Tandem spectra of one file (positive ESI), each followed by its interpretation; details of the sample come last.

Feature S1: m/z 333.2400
strong (>30%): 91.054 [C7H7+] 333.241 [precursor]
medium (5-30%): 92.058 93.070 [C7H9+] 107.086 [C8H11+] 117.070 [C9H9+] 119.085 [C9H11+] 121.101 [C9H13+] 123.081 [C8H11O+] 159.117 [C12H15+ (C7H19NaO3 lost)] 171.117 [C13H15+ (C6H19NaO3 lost)] 241.273
weak (<5%): 81.070 [C6H9+] 131.086 [C10H11+]
Interpretation: A weak lead: FA 19:2;O, C19H34O3, [M+Na]+. (p = 0.55). Observed at 10.7 min.

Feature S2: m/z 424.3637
strong (>30%): 89.060 133.086
medium (5-30%): 85.101 [C6H13+] 177.113 239.149 [C10H23O6+ (C12H27N lost)] 257.247 407.336 [C22H47O6+ (NH3 lost)]
weak (<5%): 107.071 111.117 123.081 151.097 195.123
Interpretation: [M+NH4]+ of C22H46O6; probably Laureth-5, CCCCCCCCCCCCOCCOCCOCCOCCOCCO or a near isomer. Likely class: Organooxygen compounds. (p = 0.82). Observed at 10.9 min.
Structure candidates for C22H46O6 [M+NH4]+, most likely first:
0.82 Laureth-5, CCCCCCCCCCCCOCCOCCOCCOCCOCCO
0.18 something else

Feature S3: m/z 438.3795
strong (>30%): 89.060 133.086 239.149 [C10H23O6+ (C13H29N lost)]
medium (5-30%): 151.097 [C6H15O4+] 177.113 195.123 [C8H19O5+]
weak (<5%): 85.102 107.070
Interpretation: Ion C23H52NO6+, likely [M+NH4]+ of C23H48O6; structure open. Likely class: Organooxygen compounds. (p = 0.89). Observed at 11.1 min.
Structure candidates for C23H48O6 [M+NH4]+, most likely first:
0.20 2-[2-[2-[2-(2-tridecoxyethoxy)ethoxy]ethoxy]ethoxy]ethanol, CCCCCCCCCCCCCOCCOCCOCCOCCOCCO
0.11 CCCCCCCCCCCC(C)OCCOCCOCCOCCOCCO (in silico)
0.69 something else

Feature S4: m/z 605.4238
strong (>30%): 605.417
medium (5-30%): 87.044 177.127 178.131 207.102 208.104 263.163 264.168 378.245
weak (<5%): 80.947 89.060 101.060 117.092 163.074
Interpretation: Fragments with one fitting formula: 101.060 C5H9O2+, 89.060 C4H9O2+, 87.044 C4H7O2+. Commonly read as 89.060 (polyethylene glycol unit), though other structures fit. Observed at 10.8 min.

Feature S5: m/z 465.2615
strong (>30%): 155.011 [C3H8O5P+] 311.258 [C19H35O3+ (C3H7O5P lost)]
medium (5-30%): 81.070 [C6H9+] 83.086 [C6H11+] 95.086 [C7H11+] 97.101 [C7H13+] 98.984 [H4O4P+] 111.117 [C8H15+] 121.101 [C9H13+] 135.117 [C10H15+] 137.000 [C3H6O4P+] 237.222 [C16H29O+] 447.252 [C22H40O7P+ (H2O lost)]
weak (<5%): 93.070 [C7H9+]
Interpretation: Ion formula probably C22H42O8P+. (p = 0.81). Observed at 10.6 min.

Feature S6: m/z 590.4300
strong (>30%): 89.060 133.086 291.232 [C19H31O2+]
medium (5-30%): 85.101 [C6H13+] 87.044 [C4H7O2+] 121.065 [C8H9O+] 147.081 [C10H11O+] 165.091 [C10H13O2+] 177.112 209.117 [C12H17O3+] 247.206 [C17H27O+] 335.258 447.259 [C22H39O9+ (C9H21N lost)] 573.402 [C31H57O9+ (NH3 lost)]
Interpretation: [M+NH4]+ of C31H56O9; a weak lead is CCCCCCCCCc1ccc(OCCOCCOCCOCCOCCOCCOCCOCCO)cc1 or something close to it. Likely class: Phenol ethers. (p = 0.52). Observed at 10.7 min.
Structure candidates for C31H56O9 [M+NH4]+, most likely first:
0.30 CCCCCCCCCc1ccc(OCCOCCOCCOCCOCCOCCOCCOCCO)cc1
0.20 CCCCCCC(C)(C)c1ccc(OCCOCCOCCOCCOCCOCCOCCOCCO)cc1
0.50 something else

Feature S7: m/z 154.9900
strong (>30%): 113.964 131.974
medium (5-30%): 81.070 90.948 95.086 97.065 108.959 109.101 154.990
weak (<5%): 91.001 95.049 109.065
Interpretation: Probably not a sample metabolite as such: iron adduct ion, FeC4H7N2O+. (p = 0.92). Observed at 10.8 min.

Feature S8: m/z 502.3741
strong (>30%): 89.060 121.065 [C8H9O+] 133.086 165.091 [C10H13O2+] 291.232 359.207 [C18H31O7+ (C9H21N lost)]
medium (5-30%): 85.101 [C6H13+] 87.044 [C4H7O2+] 147.081 [C10H11O+] 149.096 [C10H13O+] 177.112 209.117 [C12H17O3+] 247.206 [C17H27O+] 485.349 [C27H49O7+ (NH3 lost)]
Interpretation: [M+NH4]+ of C27H48O7; a weak lead is CCCCCCCCCc1ccc(OCCOCCOCCOCCOCCOCCO)cc1 or something close to it. Likely class: Benzene and substituted derivatives. (p = 0.51). Observed at 10.7 min.
Structure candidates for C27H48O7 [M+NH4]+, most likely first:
0.21 CCCCCCC(C)(C)c1ccc(OCCOCCOCCOCCOCCOCCO)cc1
0.14 CCCCCCCCCc1ccc(OCCOCCOCCOCCOCCOCCO)cc1
0.65 something else

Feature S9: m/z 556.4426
strong (>30%): 89.060 [C4H9O2+] 133.086 [C6H13O3+] 371.228 [C16H35O9+ (C12H27N lost)]
medium (5-30%): 85.101 [C6H13+] 95.086 [C7H11+] 109.101 [C8H13+] 121.101 [C9H13+] 177.113 [C8H17O4+] 226.954
weak (<5%): 80.948 81.070 [C6H9+] 90.977 101.060 [C5H9O2+] 216.924
Interpretation: [M+NH4]+ of C28H58O9; probably Octaethylene glycol monododecyl ether, CCCCCCCCCCCCOCCOCCOCCOCCOCCOCCOCCOCCO or a near isomer. Likely class: Organooxygen compounds. (p = 0.73). Observed at 10.8 min.
Structure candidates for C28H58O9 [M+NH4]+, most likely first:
0.73 Octaethylene glycol monododecyl ether, CCCCCCCCCCCCOCCOCCOCCOCCOCCOCCOCCOCCO
0.27 something else

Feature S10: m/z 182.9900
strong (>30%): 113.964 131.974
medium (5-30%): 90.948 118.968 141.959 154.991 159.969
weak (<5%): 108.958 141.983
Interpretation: Likely inorganic or metal-containing ion. (p = 0.80). Observed at 10.8 min.

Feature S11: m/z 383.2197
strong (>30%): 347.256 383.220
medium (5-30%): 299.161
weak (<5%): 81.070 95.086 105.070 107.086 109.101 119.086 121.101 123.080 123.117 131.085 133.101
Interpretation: Ion formula probably C22H32NaO4+. Observed at 10.5 min.

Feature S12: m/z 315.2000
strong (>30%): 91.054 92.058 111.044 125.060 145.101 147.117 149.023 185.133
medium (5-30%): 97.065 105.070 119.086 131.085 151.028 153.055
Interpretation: Fragments with one fitting formula: 125.060 C7H9O2+, 111.044 C6H7O2+, 105.070 C8H9+, 97.065 C6H9O+, 91.054 C7H7+. Commonly read as 91.054 (benzyl or tropylium), though other structures fit. Observed at 10.5 min.

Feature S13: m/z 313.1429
strong (>30%): 91.054 [C7H7+] 149.024 [C8H5O3+ (C11H16O lost)]
medium (5-30%): 79.055 [C6H7+] 81.070 [C6H9+] 93.070 [C7H9+] 105.070 [C8H9+] 117.070 [C9H9+ (C10H12O4 lost)] 131.086 [C10H11+ (C9H10O4 lost)] 143.086 [C11H11+ (C8H10O4 lost)] 157.102 [C12H13+ (C7H8O4 lost)] 183.117 [C14H15+ (C5H6O4 lost)] 197.133 [C15H17+ (C4H4O4 lost)] 263.178 281.190
Interpretation: Ion C19H21O4+, likely [M+H]+ of C19H20O4; structure open. (p = 0.88). Observed at 10.5 min.
Structure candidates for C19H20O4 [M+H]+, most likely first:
0.18 Neopentyl glycol dibenzoate, CC(C)(COC(=O)c1ccccc1)COC(=O)c1ccccc1
0.17 Benzyl butyl phthalate, CCCCOC(=O)c1ccccc1C(=O)OCc1ccccc1
0.65 something else

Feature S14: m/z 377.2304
strong (>30%): 123.081 [C8H11O+] 377.230 [precursor]
medium (5-30%): 89.060 101.060 [C5H9O2+] 121.101 [C9H13+] 133.101 [C10H13+] 181.123 [C11H17O2+ (C9H17NaO3 lost)] 239.126 [C11H20NaO4+ (C9H14O lost)]
weak (<5%): 81.070 85.065 95.086 105.070 139.112 221.153
Interpretation: Ion formula probably C20H34NaO5+. This ion alone may not settle the call. (p = 0.74). Observed at 10.9 min.

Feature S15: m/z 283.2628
strong (>30%): 81.070 [C6H9+] 83.086 [C6H11+] 85.101 [C6H13+ (C12H22O2 lost)] 93.070 [C7H9+ (C11H26O2 lost)] 95.086 [C7H11+ (C11H24O2 lost)] 97.101 [C7H13+ (C11H22O2 lost)] 107.086 [C8H11+ (C10H24O2 lost)] 109.101 [C8H13+ (C10H22O2 lost)] 121.101 [C9H13+ (C9H22O2 lost)] 135.117 [C10H15+ (C8H20O2 lost)] 149.133 [C11H17+ (C7H18O2 lost)] 231.900 242.284 247.242 [C18H31+ (2 H2O lost)]
Interpretation: The ion is C18H35O2+. (p = 1.00). Observed at 10.7 min.

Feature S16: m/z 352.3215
strong (>30%): 81.070 [C6H9+] 95.086 [C7H11+] 109.101 [C8H13+] 335.295 [C22H39O2+ (NH3 lost)]
medium (5-30%): 83.086 [C6H11+] 93.070 [C7H9+] 97.101 [C7H13+] 107.086 [C8H11+] 121.101 [C9H13+] 123.117 [C9H15+] 135.117 [C10H15+] 137.133 [C10H17+] 317.284 [C22H37O+ (H2O + NH3 lost)] 352.322 [precursor]
Interpretation: A weak lead: FA 22:3, C22H38O2, [M+NH4]+. (p = 0.55). Observed at 11.0 min.

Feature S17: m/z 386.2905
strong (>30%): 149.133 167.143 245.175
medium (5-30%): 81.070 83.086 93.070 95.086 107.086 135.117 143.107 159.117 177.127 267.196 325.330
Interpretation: Tentative formulas, best first: C21H40NO5+ 0.89. Assuming C21H40NO5+: fragment formulas: 267.196 C16H27O3+, 245.175 C13H25O4+, 177.127 C12H17O+, 167.143 C11H19O+, 159.117 C12H15+, 149.133 C11H17+, 143.107 C8H15O2+, 135.117 C10H15+, 107.086 C8H11+, 95.086 C7H11+, 93.070 C7H9+, 83.086 C6H11+, 81.070 C6H9+. Observed at 10.9 min.

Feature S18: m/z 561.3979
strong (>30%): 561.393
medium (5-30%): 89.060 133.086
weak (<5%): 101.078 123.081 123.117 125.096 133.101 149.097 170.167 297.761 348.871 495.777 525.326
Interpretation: Fragments with one fitting formula: 133.086 C6H13O3+, 125.096 C8H13O+, 123.117 C9H15+, 123.081 C8H11O+, 89.060 C4H9O2+. Commonly read as 133.086 (polyethylene glycol unit), 89.060 (polyethylene glycol unit), though other structures fit. Tentative formulas, best first: C28H58NaO9+ 0.26. Observed at 10.8 min.

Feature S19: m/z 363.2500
strong (>30%): 363.251 [precursor]
medium (5-30%): 81.070 [C6H9+] 90.977 95.086 [C7H11+] 97.065 [C6H9O+] 101.060 [C5H9O2+] 107.086 [C8H11+] 109.101 [C8H13+] 123.080 [C8H11O+] 125.060 [C7H9O2+] 129.055 [C6H9O3+] 158.964 330.915 348.056
Interpretation: Ion formula probably C20H36NaO4+. A better scan would help confirm this. (p = 0.52). Observed at 10.9 min.
Structure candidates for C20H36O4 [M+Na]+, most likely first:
0.30 Bis(2-ethylhexyl), CCCCC(CC)COC(=O)C=CC(=O)OCC(CC)CCCC
0.05 2-Butenedioic acid (2Z)-, dioctyl ester, CCCCCCCCOC(=O)C=CC(=O)OCCCCCCCC
0.65 something else

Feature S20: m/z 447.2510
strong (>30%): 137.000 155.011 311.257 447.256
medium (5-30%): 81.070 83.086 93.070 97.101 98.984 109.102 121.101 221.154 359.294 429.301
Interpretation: Fragments with one fitting formula: 121.101 C9H13+, 109.102 C8H13+, 97.101 C7H13+, 93.070 C7H9+, 83.086 C6H11+, 81.070 C6H9+. Tentative formulas, best first: C24H40KO5+ 0.20. Observed at 10.6 min.

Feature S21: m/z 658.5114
strong (>30%): 89.060 [C4H9O2+] 133.086 [C6H13O3+]
medium (5-30%): 87.044 [C4H7O2+] 177.113 [C8H17O4+] 459.279 [C20H43O11+ (C13H29N lost)]
Interpretation: Ion C33H72NO11+, likely [M+NH4]+ of C33H68O11; structure open. Likely class: Organooxygen compounds. (p = 0.78). Observed at 11.0 min.
Structure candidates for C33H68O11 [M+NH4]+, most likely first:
0.23 C13-Alcohol-10-ethoxylate, CCCCCCCCCCCCCOCCOCCOCCOCCOCCOCCOCCOCCOCCOCCO
0.20 CCCCCCCCCCCC(C)OCCOCCOCCOCCOCCOCCOCCOCCOCCOCCO
0.05 CC(C)CCCCCCCCCCOCCOCCOCCOCCOCCOCCOCCOCCOCCOCCO
0.52 something else

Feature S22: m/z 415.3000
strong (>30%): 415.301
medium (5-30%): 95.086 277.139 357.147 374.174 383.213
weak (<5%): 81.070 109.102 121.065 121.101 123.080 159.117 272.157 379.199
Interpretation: Fragments with one fitting formula: 159.117 C12H15+, 123.080 C8H11O+, 121.101 C9H13+, 121.065 C8H9O+, 109.102 C8H13+, 95.086 C7H11+, 81.070 C6H9+. Observed at 10.7 min.

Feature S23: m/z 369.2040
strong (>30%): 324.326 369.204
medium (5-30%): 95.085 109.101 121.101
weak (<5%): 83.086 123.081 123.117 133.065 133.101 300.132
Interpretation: The ion is C21H30NaO4+. A better scan would help confirm this. Observed at 10.6 min.

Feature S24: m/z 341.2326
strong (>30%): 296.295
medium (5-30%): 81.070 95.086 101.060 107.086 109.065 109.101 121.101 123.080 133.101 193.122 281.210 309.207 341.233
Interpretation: Ion formula probably C19H33O5+. Observed at 10.6 min.

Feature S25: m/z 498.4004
strong (>30%): 89.060 [C4H9O2+] 133.086 [C6H13O3+]
medium (5-30%): 85.101 [C6H13+] 87.044 [C4H7O2+] 90.977 97.101 [C7H13+] 101.060 [C5H9O2+] 117.091 [C6H13O2+] 158.964 177.112 [C8H17O4+] 226.952 243.232 [C15H31O2+] 327.201 [C14H31O8+ (C11H25N lost)] 481.375 [C25H53O8+ (NH3 lost)]
Interpretation: [M+NH4]+ of C25H52O8; a weak lead is CCCCCCCCCCCOCCOCCOCCOCCOCCOCCOCCO or something close to it. Likely class: Organooxygen compounds. (p = 0.65). Observed at 10.6 min.
Structure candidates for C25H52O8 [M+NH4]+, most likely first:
0.65 CCCCCCCCCCCOCCOCCOCCOCCOCCOCCOCCO
0.35 something else

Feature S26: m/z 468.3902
strong (>30%): 89.060 133.086 283.175 [C12H27O7+ (C12H27N lost)]
medium (5-30%): 95.086 [C7H11+] 121.101 [C9H13+] 123.081 [C8H11O+] 123.117 [C9H15+] 143.071 [C7H11O3+] 149.132 [C11H17+] 177.113 195.123 [C8H19O5+] 220.950 415.322 427.072
Interpretation: Ion C24H54NO7+, likely [M+NH4]+ of C24H50O7; structure open. Likely class: Organooxygen compounds. (p = 0.80). Observed at 10.8 min.
Structure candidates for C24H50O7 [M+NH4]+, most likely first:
0.38 Hexaethylene glycol monododecyl ether, CCCCCCCCCCCCOCCOCCOCCOCCOCCOCCO
0.05 CCCCCCCCCCC(C)OCCOCCOCCOCCOCCOCCO (in silico)
0.57 something else

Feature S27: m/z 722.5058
strong (>30%): 89.060 [C4H9O2+] 133.086 [C6H13O3+] 291.232 [C19H31O2+]
medium (5-30%): 83.086 [C6H11+] 85.101 [C6H13+] 87.044 [C4H7O2+] 95.086 [C7H11+] 109.101 [C8H13+] 121.065 [C8H9O+] 131.071 [C6H11O3+] 165.091 [C10H13O2+] 177.112 [C8H17O4+] 247.206 [C17H27O+] 550.492
Interpretation: [M+NH4]+ of C37H68O12; a weak lead is CCCCCCCCCc1ccc(OCCOCCOCCOCCOCCOCCOCCOCCOCCOCCOCCO)cc1 or something close to it. Likely class: Phenol ethers. (p = 0.52). Observed at 10.6 min.
Structure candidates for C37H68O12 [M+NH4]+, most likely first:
0.37 CCCCCCCCCc1ccc(OCCOCCOCCOCCOCCOCCOCCOCCOCCOCCOCCO)cc1
0.11 CCCCCCC(C)(C)c1ccc(OCCOCCOCCOCCOCCOCCOCCOCCOCCOCCOCCO)cc1
0.06 CCC(C)CCC(CC)c1ccc(OCCOCCOCCOCCOCCOCCOCCOCCOCCOCCOCCO)cc1
0.46 something else

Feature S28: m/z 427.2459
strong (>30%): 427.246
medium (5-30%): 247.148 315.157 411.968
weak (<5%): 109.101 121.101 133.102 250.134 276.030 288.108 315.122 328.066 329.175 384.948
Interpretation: Ion formula probably C24H36NaO5+. A better scan would help confirm this. Observed at 11.0 min.

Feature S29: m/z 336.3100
strong (>30%): 89.060 133.086 151.097 [C6H15O4+ (C12H27N lost)]
medium (5-30%): 81.070 [C6H9+] 83.086 [C6H11+] 85.101 [C6H13+] 95.086 [C7H11+] 97.101 [C7H13+] 109.101 [C8H13+] 121.101 [C9H13+] 123.117 [C9H15+] 301.289 304.236 319.289
Interpretation: [M+NH4]+ of C18H38O4; a weak lead is Triethylene Glycol Monododecyl Ether, CCCCCCCCCCCCOCCOCCOCCO or something close to it. (p = 0.69). Observed at 10.9 min.
Structure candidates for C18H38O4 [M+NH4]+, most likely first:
0.69 Triethylene Glycol Monododecyl Ether, CCCCCCCCCCCCOCCOCCOCCO
0.06 2-[2-[2-(10-methylundecoxy)ethoxy]ethoxy]ethanol, CC(C)CCCCCCCCCOCCOCCOCCO
0.05 2-[2-[2-(3-methylundecoxy)ethoxy]ethoxy]ethanol, CCCCCCCCC(C)CCOCCOCCOCCO
0.04 2-[2-[2-(9-methylundecoxy)ethoxy]ethoxy]ethanol, CCC(C)CCCCCCCCOCCOCCOCCO
0.03 2-[2-[2-(5-methylundecoxy)ethoxy]ethoxy]ethanol, CCCCCCC(C)CCCCOCCOCCOCCO
0.13 something else

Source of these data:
Source: Pseudo-nitzschia galaxiae
Instrument: Q-Exactive
Study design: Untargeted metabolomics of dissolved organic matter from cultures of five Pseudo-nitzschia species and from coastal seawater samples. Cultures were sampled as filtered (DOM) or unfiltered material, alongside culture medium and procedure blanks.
Material: culture dissolved organic matter
Extract: filtered (DOM)
Dataset: Pseudonitzschia Metabolomes
Keywords: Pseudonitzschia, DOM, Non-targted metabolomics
